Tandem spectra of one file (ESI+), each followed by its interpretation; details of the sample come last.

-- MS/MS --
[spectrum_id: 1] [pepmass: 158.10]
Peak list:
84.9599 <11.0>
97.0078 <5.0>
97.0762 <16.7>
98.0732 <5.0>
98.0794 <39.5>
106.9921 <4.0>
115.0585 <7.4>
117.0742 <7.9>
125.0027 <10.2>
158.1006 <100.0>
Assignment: Tentative composition C7H13N2O2+. What was isolated is the M+1 isotope of that ion. Retention time: 40 s.

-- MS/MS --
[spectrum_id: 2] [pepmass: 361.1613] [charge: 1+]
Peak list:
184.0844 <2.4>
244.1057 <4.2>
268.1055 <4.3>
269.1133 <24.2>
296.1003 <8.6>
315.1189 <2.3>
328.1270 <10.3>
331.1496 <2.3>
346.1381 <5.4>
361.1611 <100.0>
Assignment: Not annotated. Retention time: 41 s.

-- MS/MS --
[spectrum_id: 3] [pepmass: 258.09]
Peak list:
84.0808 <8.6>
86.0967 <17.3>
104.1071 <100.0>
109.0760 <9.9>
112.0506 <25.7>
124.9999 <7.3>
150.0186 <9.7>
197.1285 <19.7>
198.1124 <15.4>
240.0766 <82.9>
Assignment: Fragments with one fitting formula: 109.0760 C6H9N2+, 104.1071 C5H14NO+, 86.0967 C5H12N+, 84.0808 C5H10N+. Retention time: 53 s.

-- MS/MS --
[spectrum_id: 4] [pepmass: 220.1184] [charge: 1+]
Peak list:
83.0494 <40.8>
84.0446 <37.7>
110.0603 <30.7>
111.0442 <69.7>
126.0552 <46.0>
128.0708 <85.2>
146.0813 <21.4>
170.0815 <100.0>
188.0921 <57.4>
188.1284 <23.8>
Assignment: Fragments with one fitting formula: 146.0813 C6H12NO3+, 84.0446 C4H6NO+. Retention time: 65 s.

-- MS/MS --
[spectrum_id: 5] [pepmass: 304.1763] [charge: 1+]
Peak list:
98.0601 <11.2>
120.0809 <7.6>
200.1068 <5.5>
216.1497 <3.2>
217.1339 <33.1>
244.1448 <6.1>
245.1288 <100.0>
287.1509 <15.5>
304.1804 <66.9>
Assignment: No annotation. Retention time: 143 s.

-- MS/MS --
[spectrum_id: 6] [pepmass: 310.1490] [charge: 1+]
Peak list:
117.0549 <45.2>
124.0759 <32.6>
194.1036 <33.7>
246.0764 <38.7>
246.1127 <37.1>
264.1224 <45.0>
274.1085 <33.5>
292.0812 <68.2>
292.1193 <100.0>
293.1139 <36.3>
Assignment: Fragments with one fitting formula: 117.0549 C5H9O3+. Retention time: 158 s.

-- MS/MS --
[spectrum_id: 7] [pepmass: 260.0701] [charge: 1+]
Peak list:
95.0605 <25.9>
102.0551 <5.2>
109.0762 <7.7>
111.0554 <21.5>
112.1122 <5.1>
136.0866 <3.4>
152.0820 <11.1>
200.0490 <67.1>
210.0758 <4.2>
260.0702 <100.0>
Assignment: Fragments with one fitting formula: 136.0866 C7H10N3+, 112.1122 C7H14N+, 111.0554 C5H7N2O+, 109.0762 C6H9N2+, 102.0551 C4H8NO2+, 95.0605 C5H7N2+. Retention time: 203 s.

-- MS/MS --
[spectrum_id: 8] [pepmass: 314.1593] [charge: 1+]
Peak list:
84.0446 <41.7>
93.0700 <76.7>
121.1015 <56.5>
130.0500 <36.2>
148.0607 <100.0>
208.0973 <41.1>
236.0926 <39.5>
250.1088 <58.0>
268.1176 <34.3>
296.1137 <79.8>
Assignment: Fragments with one fitting formula: 130.0500 C5H8NO3+, 121.1015 C9H13+, 93.0700 C7H9+, 84.0446 C4H6NO+. Retention time: 222 s.

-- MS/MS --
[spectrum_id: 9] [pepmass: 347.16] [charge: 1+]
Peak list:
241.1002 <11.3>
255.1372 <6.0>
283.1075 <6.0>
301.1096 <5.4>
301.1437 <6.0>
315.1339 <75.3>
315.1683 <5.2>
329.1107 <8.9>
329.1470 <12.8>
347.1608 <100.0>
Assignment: Unassigned. Retention time: 225 s.

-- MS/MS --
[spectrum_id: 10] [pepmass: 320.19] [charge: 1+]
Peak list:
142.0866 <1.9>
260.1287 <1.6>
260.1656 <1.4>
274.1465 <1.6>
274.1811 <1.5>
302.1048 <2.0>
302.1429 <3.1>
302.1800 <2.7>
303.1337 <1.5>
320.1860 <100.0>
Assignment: Fragments with one fitting formula: 142.0866 C7H12NO2+. Retention time: 226 s.

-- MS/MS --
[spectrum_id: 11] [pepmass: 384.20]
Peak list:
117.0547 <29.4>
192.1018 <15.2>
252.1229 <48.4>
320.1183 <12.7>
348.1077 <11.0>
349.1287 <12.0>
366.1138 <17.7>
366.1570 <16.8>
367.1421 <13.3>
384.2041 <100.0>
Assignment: Fragments with one fitting formula: 117.0547 C5H9O3+. Retention time: 226 s.

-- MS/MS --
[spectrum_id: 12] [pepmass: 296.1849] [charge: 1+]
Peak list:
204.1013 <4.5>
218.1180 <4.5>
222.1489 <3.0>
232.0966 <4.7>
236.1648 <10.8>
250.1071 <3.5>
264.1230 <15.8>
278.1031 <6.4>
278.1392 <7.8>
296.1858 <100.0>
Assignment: Not annotated. Retention time: 229 s.

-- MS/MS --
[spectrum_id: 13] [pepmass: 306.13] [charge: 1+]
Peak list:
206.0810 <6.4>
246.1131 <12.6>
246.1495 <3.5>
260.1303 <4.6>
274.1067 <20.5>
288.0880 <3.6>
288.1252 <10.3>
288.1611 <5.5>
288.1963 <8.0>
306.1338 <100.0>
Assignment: Unknown. Retention time: 233 s.

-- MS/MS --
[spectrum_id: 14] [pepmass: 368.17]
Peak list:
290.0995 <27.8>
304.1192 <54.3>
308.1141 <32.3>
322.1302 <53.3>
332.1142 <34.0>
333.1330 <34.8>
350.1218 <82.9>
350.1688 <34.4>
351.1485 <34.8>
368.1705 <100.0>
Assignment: Not annotated. Retention time: 233 s.

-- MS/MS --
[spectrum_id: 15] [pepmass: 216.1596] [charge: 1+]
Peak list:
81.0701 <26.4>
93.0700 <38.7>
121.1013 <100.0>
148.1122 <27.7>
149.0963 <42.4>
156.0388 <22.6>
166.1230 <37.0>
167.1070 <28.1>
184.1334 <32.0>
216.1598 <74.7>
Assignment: Fragments with one fitting formula: 81.0701 C6H9+. Retention time: 256 s.

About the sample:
Source given for the study: environmental samples
Acquired on: Q Exactive
Preparation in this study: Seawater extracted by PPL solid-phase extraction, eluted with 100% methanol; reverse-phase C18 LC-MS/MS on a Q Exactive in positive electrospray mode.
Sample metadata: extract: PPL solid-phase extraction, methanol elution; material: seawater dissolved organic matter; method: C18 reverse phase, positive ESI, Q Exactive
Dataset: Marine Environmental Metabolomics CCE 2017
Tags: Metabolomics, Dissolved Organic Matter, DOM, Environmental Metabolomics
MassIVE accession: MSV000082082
